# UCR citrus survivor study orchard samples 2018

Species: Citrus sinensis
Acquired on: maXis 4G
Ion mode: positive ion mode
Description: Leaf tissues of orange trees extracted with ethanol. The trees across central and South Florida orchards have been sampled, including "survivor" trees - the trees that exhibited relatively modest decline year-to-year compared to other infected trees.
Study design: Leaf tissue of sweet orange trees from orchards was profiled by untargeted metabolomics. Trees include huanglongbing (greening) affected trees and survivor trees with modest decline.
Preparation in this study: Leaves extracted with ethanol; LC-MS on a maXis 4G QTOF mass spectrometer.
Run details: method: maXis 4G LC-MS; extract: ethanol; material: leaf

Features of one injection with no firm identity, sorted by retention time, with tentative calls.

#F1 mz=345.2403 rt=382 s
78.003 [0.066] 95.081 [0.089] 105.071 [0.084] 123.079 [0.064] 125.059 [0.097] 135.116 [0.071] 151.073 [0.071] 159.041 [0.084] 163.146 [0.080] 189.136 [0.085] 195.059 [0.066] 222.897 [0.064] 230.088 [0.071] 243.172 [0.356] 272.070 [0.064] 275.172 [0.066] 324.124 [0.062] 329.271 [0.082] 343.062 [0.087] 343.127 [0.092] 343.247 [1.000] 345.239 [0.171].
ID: Best ion formula, uncertain: C20H34NaO3+. Much of the strong signal is not assigned to this ion.

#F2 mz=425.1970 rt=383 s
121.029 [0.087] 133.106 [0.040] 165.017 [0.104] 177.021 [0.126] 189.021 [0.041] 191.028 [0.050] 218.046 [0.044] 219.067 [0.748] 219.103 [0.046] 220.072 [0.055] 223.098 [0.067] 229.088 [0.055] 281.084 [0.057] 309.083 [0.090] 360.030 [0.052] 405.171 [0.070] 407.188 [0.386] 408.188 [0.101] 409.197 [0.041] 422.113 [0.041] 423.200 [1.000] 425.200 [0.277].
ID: Best ion formula, uncertain: C25H29O6+. This scan alone may not settle the call.

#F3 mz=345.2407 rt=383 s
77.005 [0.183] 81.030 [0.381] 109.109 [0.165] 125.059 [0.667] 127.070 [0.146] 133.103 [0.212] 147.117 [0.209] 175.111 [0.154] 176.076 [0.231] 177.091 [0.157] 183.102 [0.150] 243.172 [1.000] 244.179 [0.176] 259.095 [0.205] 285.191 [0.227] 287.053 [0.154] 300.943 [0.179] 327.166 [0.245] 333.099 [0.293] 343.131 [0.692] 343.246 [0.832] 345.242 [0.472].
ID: Best ion formula, uncertain: C20H34NaO3+. Much of the strong signal is not assigned to this ion.
